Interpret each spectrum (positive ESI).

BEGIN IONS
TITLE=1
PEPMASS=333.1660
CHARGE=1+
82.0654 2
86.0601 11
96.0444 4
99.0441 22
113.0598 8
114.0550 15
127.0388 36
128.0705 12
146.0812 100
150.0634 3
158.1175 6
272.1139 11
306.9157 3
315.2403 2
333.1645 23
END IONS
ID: By mass alone: 158.1175 C8H16NO2+, 146.0812 C6H12NO3+, 128.0705 C6H10NO2+, 127.0388 C6H7O3+, 114.0550 C5H8NO2+, 113.0598 C6H9O2+, 99.0441 C5H7O2+, 86.0601 C4H8NO+. Elutes at 1.2 min.

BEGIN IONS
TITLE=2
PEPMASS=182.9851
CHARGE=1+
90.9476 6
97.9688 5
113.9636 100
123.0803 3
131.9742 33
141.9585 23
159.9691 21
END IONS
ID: Likely inorganic or metal-containing ion. Elutes at 1.1 min.

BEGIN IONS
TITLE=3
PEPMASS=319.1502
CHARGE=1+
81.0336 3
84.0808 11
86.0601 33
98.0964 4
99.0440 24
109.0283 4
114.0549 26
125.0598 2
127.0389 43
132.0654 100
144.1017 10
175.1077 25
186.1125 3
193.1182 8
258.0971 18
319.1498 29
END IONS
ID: Ion C13H23N2O7+, likely [M+H]+ of C13H22N2O7; structure open. Elutes at 0.9 min.
Ranked candidates for C13H22N2O7 [M+H]+: CC(=CC(=O)N(O)CCCC(C(=O)O)[N+](C)(C)[O-])CC(=O)O (in silico): 18% | none of these: 82%
Assigned peaks: 84.0808 C5H10N+ | 86.0601 C4H8NO+ | 99.0440 C5H7O2+ | 109.0283 C6H5O2+ | 114.0549 C5H8NO2+ | 127.0389 C6H7O3+ (loss of C7H16N2O4) | 132.0654 C5H10NO3+ (loss of C8H13NO4) | 144.1017 C7H14NO2+ (loss of C6H9NO5) | 175.1077 C7H15N2O3+ (loss of C6H8O4) | 193.1182 C7H17N2O4+ (loss of C6H6O3) | 258.0971 C11H16NO6+ (loss of C2H7NO) | 319.1498 C13H23N2O7+ (precursor)

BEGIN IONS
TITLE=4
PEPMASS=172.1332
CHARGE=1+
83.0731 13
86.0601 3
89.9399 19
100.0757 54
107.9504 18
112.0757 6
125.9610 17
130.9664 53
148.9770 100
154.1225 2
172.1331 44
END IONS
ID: Tentative composition C9H18NO2+. This spectrum alone may not be enough to confirm it. Much of the strong signal is not assigned to this ion. Elutes at 1.1 min.

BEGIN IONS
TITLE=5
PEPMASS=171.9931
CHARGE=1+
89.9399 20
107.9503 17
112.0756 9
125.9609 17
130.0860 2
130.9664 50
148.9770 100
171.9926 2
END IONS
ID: Likely inorganic or metal-containing ion. Elutes at 1.0 min.

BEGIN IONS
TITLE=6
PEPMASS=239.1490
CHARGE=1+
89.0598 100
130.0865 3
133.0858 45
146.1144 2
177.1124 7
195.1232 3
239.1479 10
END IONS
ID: [M+H]+ of C10H22O6, probably pentaethylene glycol, OCCOCCOCCOCCOCCO. Elutes at 1.1 min.
Ranked candidates for C10H22O6 [M+H]+: pentaethylene glycol, OCCOCCOCCOCCOCCO: 90% | none of these: 10%
Assigned peaks: 89.0598 C4H9O2+ (piece *CCOCCO) | 133.0858 C6H13O3+ (piece *CCOCCOCCO) | 177.1124 C8H17O4+ (piece *CCOCCOCCOCCO) | 239.1479 C10H23O6+ (precursor)

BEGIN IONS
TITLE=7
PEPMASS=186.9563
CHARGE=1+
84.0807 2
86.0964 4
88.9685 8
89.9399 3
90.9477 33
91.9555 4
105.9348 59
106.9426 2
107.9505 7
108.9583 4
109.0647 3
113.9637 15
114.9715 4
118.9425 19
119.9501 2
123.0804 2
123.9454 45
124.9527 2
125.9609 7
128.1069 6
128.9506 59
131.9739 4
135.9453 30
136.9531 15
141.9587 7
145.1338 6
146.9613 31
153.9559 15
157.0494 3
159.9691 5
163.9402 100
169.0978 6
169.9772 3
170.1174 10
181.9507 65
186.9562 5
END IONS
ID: Likely inorganic or metal-containing ion. Elutes at 1.1 min.

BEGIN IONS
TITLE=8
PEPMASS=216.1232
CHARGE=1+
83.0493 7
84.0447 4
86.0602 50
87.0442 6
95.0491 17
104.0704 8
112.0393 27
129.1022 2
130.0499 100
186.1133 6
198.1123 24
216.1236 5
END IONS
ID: Ion C10H18NO4+, likely [M+H]+ of C10H17NO4; structure open. Elutes at 0.9 min.
Ranked candidates: Hopantenic acid, CC(C)(CO)C(O)C(=O)NCCCC(=O)O as [M+H-H2O]+: 14% | CC=CC(O)CC(=O)NCCCC(=O)O as [M+H]+ (in silico): 4% | none of these: 82%
Assigned peaks: 83.0493 C5H7O+ (loss of C5H11NO3) | 86.0602 C4H8NO+ (loss of C6H10O3) | 87.0442 C4H7O2+ (loss of C6H11NO2) | 95.0491 C6H7O+ (loss of C4H11NO3) | 104.0704 C4H10NO2+ (loss of C6H8O2) | 112.0393 C5H6NO2+ (loss of C5H12O2) | 130.0499 C5H8NO3+ (loss of C5H10O) | 186.1133 C9H16NO3+ (loss of CH2O) | 198.1123 C10H16NO3+ (loss of H2O) | 216.1236 C10H18NO4+ (precursor)

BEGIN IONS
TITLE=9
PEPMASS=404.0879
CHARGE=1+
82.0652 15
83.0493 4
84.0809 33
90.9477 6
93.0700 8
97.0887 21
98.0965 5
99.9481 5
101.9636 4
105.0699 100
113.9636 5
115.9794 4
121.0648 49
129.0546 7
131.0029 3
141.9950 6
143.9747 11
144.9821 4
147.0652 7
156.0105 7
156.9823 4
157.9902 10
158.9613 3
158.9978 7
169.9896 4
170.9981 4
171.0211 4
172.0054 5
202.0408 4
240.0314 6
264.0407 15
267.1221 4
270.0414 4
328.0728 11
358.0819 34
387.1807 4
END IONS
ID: Mass differences fit CH2O2 to 358.0819. By mass alone: 147.0652 C6H11O4+, 129.0546 C6H9O3+, 121.0648 C8H9O+, 105.0699 C8H9+, 98.0965 C6H12N+, 93.0700 C7H9+, 84.0809 C5H10N+, 82.0652 C5H8N+. Possible markers: 84.0809 (lysine or pipecolate immonium). Elutes at 0.8 min.

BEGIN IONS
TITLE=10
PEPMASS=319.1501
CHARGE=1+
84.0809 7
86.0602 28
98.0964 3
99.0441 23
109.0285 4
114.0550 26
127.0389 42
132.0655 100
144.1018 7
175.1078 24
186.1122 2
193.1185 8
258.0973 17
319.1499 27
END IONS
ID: Ion C13H23N2O7+, likely [M+H]+ of C13H22N2O7; structure open. Elutes at 0.9 min.
Ranked candidates for C13H22N2O7 [M+H]+: CC(=CC(=O)N(O)CCCC(C(=O)O)[N+](C)(C)[O-])CC(=O)O (in silico): 18% | none of these: 82%
Assigned peaks: 84.0809 C5H10N+ | 86.0602 C4H8NO+ | 99.0441 C5H7O2+ | 114.0550 C5H8NO2+ | 127.0389 C6H7O3+ (loss of C7H16N2O4) | 132.0655 C5H10NO3+ (loss of C8H13NO4) | 144.1018 C7H14NO2+ (loss of C6H9NO5) | 175.1078 C7H15N2O3+ (loss of C6H8O4) | 193.1185 C7H17N2O4+ (loss of C6H6O3) | 258.0973 C11H16NO6+ (loss of C2H7NO) | 319.1499 C13H23N2O7+ (precursor)

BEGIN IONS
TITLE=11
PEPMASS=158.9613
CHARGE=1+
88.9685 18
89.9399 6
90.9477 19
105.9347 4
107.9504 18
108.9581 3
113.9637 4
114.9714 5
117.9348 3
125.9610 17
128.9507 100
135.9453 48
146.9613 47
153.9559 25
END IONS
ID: Likely inorganic or metal-containing ion. Elutes at 0.9 min.

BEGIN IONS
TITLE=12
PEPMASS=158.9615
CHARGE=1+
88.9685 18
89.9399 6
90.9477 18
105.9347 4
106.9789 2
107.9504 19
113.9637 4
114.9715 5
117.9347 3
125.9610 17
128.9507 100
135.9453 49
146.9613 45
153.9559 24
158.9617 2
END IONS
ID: Likely inorganic or metal-containing ion. Elutes at 1.2 min.

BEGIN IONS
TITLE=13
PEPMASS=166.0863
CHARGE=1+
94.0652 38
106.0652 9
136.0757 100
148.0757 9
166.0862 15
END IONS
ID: [M+H]+ of C9H11NO2, probably 4-Acetamidobenzyl alcohol, CC(=O)Nc1ccc(CO)cc1. Elutes at 1.2 min.
Ranked candidates for C9H11NO2 [M+H]+: 4-Acetamidobenzyl alcohol, CC(=O)Nc1ccc(CO)cc1: 78% | none of these: 22%
Assigned peaks: 94.0652 C6H8N+ (loss of C3H4O2) | 106.0652 C7H8N+ (loss of C2H4O2) | 136.0757 C8H10NO+ (loss of CH2O) | 148.0757 C9H10NO+ (loss of H2O) | 166.0862 C9H12NO2+ (precursor)

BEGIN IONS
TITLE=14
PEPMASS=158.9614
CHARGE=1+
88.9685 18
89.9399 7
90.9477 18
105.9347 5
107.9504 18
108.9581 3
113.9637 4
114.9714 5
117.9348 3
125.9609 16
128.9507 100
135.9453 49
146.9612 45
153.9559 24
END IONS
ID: Likely inorganic or metal-containing ion. Elutes at 1.0 min.

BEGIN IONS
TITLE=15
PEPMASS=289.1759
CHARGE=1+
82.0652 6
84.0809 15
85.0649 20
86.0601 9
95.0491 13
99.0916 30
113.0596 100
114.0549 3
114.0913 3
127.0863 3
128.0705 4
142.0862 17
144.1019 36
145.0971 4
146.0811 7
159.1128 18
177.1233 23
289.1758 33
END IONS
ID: Ion C13H25N2O5+, likely [M+H]+ of C13H24N2O5; structure open. Elutes at 1.0 min.
Ranked candidates for C13H24N2O5 [M+H]+: CNC(CCCN(O)C(=O)C=C(C)CCO)C(=O)OC (in silico): 22% | none of these: 78%
Assigned peaks: 82.0652 C5H8N+ | 84.0809 C5H10N+ | 85.0649 C5H9O+ | 86.0601 C4H8NO+ | 95.0491 C6H7O+ (loss of C7H18N2O4) | 99.0916 C5H11N2+ (loss of C8H14O5) | 113.0596 C6H9O2+ (loss of C7H16N2O3) | 142.0862 C7H12NO2+ (loss of C6H13NO3) | 144.1019 C7H14NO2+ (loss of C6H11NO3) | 145.0971 C6H13N2O2+ (loss of C7H12O3) | 146.0811 C6H12NO3+ (loss of C7H13NO2) | 159.1128 C7H15N2O2+ (loss of C6H10O3) | 177.1233 C7H17N2O3+ (loss of C6H8O2) | 289.1758 C13H25N2O5+ (precursor)

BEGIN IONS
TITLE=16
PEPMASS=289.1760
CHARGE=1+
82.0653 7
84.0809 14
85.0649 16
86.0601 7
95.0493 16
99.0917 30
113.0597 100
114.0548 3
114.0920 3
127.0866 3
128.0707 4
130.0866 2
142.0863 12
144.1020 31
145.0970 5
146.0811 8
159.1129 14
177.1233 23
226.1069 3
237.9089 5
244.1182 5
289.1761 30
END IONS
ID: Ion C13H25N2O5+, likely [M+H]+ of C13H24N2O5; structure open. Elutes at 1.1 min.
Ranked candidates for C13H24N2O5 [M+H]+: CNC(CCCN(O)C(=O)C=C(C)CCO)C(=O)OC (in silico): 22% | none of these: 78%
Assigned peaks: 82.0653 C5H8N+ | 84.0809 C5H10N+ | 85.0649 C5H9O+ | 86.0601 C4H8NO+ | 95.0493 C6H7O+ (loss of C7H18N2O4) | 99.0917 C5H11N2+ (loss of C8H14O5) | 113.0597 C6H9O2+ (loss of C7H16N2O3) | 142.0863 C7H12NO2+ (loss of C6H13NO3) | 144.1020 C7H14NO2+ (loss of C6H11NO3) | 145.0970 C6H13N2O2+ (loss of C7H12O3) | 146.0811 C6H12NO3+ (loss of C7H13NO2) | 159.1129 C7H15N2O2+ (loss of C6H10O3) | 177.1233 C7H17N2O3+ (loss of C6H8O2) | 244.1182 C11H18NO5+ (loss of C2H7N) | 289.1761 C13H25N2O5+ (precursor)

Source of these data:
Sample origin: Eutypa lata
Instrument: Q Exactive
Preparation in this study: Fungal culture extracts analysed by LC-MS on a Q Exactive.
Treatment: iron added
Extract: culture extract
Study: Fungal siderophores with iron-addition
Keywords: wine, fungus, siderophore, iron
